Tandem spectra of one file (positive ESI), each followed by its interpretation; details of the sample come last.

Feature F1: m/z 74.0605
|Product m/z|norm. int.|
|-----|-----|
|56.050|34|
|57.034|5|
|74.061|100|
Ion formula probably C3H8NO+. (p = 0.89). Elutes at 23.7 min.
Ranked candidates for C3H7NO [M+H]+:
  15% 2-aminoprop-2-en-1-ol, C=C(N)CO
  11% N-Methylacetamide, CNC(C)=O
  9% Propanamide, CCC(N)=O
  8% 3-aminoprop-2-en-1-ol, NC=CCO
  7% Aminoacetone, CC(=O)CN
  50% something else
Peaks:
  56.050: C3H6N+
  57.034: C3H5O+
  74.061: precursor

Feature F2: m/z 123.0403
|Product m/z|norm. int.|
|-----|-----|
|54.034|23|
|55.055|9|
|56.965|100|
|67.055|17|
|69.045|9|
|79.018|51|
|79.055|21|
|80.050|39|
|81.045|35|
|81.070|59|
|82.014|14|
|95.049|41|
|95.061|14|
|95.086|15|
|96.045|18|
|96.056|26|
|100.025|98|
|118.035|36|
Likely magnesium adduct ion: MgC4H7N2O+. This scan alone may not settle the call. (p = 0.90). Elutes at 23.7 min.

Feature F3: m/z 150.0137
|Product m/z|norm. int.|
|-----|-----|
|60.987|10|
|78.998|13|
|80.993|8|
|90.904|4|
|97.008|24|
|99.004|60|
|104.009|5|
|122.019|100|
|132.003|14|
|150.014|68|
Neutral losses: H2O to 132.003, CO to 122.019. No confident formula. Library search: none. Elutes at 23.7 min.

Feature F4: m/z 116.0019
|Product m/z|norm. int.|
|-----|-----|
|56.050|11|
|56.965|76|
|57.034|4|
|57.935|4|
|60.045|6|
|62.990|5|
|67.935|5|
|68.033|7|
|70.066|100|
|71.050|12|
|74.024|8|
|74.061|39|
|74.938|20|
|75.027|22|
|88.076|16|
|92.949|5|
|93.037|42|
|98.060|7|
No confident formula. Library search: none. Elutes at 23.8 min.

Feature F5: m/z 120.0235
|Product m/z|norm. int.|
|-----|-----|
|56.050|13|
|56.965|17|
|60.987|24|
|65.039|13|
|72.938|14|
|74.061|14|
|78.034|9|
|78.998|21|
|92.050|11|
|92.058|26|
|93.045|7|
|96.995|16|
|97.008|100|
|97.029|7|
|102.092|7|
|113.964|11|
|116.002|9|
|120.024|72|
Low-mass fragments fit 56.050 C3H6N+. No confident formula. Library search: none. Elutes at 23.8 min.

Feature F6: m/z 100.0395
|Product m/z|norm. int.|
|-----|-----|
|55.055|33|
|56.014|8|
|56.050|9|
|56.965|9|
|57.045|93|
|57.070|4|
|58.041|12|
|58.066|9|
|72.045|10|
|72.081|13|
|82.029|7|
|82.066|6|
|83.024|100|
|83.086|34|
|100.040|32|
Ion formula probably C4H6NO2+. This spectrum alone may not be enough to confirm it. Much of the strong signal is not assigned to this ion. Elutes at 23.8 min.

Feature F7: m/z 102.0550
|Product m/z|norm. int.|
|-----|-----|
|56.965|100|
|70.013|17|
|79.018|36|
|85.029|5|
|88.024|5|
Ion formula probably C4H8NO2+. Much of the strong signal is not assigned to this ion. Elutes at 23.8 min.

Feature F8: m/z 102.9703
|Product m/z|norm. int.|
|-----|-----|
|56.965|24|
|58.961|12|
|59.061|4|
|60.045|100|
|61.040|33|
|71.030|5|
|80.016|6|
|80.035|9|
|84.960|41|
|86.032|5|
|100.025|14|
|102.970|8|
Likely calcium adduct ion: CaC2H2NNa+. (p = 0.59). Elutes at 23.8 min.

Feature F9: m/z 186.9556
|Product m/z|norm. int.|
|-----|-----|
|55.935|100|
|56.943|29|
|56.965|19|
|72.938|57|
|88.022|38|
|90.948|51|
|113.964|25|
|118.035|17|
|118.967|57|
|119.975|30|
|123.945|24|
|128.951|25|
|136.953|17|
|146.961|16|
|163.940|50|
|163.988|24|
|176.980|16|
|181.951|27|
Reads as inorganic or metal-containing ion. (p = 0.80). Elutes at 23.8 min.

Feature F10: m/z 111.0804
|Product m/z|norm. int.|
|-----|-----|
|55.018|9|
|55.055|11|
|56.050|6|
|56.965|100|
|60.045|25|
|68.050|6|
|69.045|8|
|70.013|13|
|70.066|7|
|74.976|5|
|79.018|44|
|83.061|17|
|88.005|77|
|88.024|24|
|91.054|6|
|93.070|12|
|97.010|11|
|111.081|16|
Ion formula probably C7H11O+. Much of the strong signal is not assigned to this ion. Elutes at 23.8 min.

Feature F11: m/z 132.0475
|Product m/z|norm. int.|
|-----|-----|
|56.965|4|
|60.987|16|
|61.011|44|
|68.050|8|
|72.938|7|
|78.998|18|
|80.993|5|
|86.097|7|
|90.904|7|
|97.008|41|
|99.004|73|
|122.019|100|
Ion formula probably C5H10NOS+. Much of the strong signal is not assigned to this ion. Elutes at 23.9 min.

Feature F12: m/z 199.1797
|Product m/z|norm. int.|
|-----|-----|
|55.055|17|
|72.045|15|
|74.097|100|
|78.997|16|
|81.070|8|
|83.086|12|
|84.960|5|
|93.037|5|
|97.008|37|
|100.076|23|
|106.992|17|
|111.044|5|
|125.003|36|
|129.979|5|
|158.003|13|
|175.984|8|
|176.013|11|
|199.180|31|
C11H23N2O+; most likely C11H22N2O as [M+H]+. No structure assigned. (p = 0.81). Elutes at 23.9 min.
Ranked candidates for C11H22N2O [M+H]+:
  18% 3-cyclohexyl-1,1-diethylurea, CCN(CC)C(=O)NC1CCCCC1
  82% something else
Peaks:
  55.055: C4H7+
  72.045: C3H6NO+
  74.097: C4H12N+
  81.070: C6H9+
  83.086: C6H11+
  100.076: C5H10NO+
  199.180: precursor

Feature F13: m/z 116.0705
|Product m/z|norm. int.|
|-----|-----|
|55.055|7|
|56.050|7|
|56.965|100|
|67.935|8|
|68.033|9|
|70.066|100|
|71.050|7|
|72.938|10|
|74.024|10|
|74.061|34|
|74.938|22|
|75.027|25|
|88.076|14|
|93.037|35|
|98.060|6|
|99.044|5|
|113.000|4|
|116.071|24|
C5H10NO2+; most likely C5H9NO2 as [M+H]+. No structure assigned. Elutes at 23.9 min.

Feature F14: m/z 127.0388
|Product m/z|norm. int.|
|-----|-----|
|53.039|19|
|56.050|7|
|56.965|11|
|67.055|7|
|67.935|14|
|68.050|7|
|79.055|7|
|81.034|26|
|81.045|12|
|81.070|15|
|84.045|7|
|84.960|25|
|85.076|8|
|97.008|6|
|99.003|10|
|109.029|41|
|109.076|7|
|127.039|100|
The ion is C6H7O3+. Elutes at 23.9 min.

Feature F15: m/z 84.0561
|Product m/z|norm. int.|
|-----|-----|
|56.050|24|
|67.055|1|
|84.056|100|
C3H6N3+; most likely C3H5N3 as [M+H]+. No structure assigned. Elutes at 23.9 min.

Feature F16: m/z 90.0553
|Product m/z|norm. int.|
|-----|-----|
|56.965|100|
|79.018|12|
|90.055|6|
Ion formula probably C3H8NO2+. Much of the strong signal is not assigned to this ion. Elutes at 23.9 min.

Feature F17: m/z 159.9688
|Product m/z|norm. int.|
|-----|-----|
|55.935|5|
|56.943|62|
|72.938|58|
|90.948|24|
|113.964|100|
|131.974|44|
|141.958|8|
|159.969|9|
Reads as inorganic or metal-containing ion. (p = 0.80). Elutes at 23.9 min.

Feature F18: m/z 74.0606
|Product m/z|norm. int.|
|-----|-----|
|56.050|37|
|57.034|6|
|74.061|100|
Ion formula probably C3H8NO+. (p = 0.89). Elutes at 23.9 min.
Ranked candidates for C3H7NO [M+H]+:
  15% 2-aminoprop-2-en-1-ol, C=C(N)CO
  11% N-Methylacetamide, CNC(C)=O
  9% Propanamide, CCC(N)=O
  8% 3-aminoprop-2-en-1-ol, NC=CCO
  7% Aminoacetone, CC(=O)CN
  50% something else
Peaks:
  56.050: C3H6N+
  57.034: C3H5O+
  74.061: precursor

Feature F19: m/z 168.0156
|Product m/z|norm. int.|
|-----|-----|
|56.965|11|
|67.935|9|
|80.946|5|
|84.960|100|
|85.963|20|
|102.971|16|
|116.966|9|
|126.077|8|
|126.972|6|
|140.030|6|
Reads as inorganic or metal-containing ion. (p = 0.80). Elutes at 23.9 min.

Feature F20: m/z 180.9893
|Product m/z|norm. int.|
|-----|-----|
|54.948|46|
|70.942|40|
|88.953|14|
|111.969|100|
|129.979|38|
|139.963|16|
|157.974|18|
Reads as inorganic or metal-containing ion. This scan alone may not settle the call. (p = 0.78). Elutes at 23.9 min.

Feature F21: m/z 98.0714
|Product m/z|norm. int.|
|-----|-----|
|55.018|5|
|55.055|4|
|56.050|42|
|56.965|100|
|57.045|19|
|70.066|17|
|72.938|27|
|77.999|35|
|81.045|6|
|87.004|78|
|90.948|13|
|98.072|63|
C4H8N3+; most likely C4H7N3 as [M+H]+. No structure assigned. Much of the strong signal is not assigned to this ion. Elutes at 23.9 min.

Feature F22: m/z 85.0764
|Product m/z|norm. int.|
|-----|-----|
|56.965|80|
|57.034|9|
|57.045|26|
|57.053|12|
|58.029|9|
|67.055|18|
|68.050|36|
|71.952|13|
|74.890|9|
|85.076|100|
Neutral losses: NH3 to 68.050, C2H4 to 57.045. Low-mass fragments fit 68.050 C4H6N+, 57.045 C2H5N2+. No confident formula. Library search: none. Elutes at 23.9 min.

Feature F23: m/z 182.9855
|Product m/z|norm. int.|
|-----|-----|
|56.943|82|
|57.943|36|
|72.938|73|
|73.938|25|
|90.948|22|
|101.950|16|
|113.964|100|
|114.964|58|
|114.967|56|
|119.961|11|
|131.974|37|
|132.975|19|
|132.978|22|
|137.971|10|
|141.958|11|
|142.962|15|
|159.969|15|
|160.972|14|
Reads as inorganic or metal-containing ion. (p = 0.80). Elutes at 24.0 min.

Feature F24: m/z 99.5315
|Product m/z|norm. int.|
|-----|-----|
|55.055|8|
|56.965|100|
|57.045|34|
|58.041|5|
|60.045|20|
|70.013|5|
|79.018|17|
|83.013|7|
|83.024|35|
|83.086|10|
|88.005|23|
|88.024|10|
No confident formula. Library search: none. Elutes at 24.0 min.

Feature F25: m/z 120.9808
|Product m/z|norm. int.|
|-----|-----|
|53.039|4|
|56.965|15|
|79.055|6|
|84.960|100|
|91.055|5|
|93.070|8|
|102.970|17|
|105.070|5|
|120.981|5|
Reads as inorganic or metal-containing ion. (p = 0.80). Elutes at 24.0 min.

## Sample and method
Organism: Arabidopsis thaliana
Acquired on: Q Exactive
Method: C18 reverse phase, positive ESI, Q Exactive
Material: leaves
Treatment: wounding
Genotype: wild type (Col)
Setting: ambient light
Time: 1 h after wounding
Extract: methanol-water (1:1)
Study: Athaliana WT mutant 0-6h positive mode
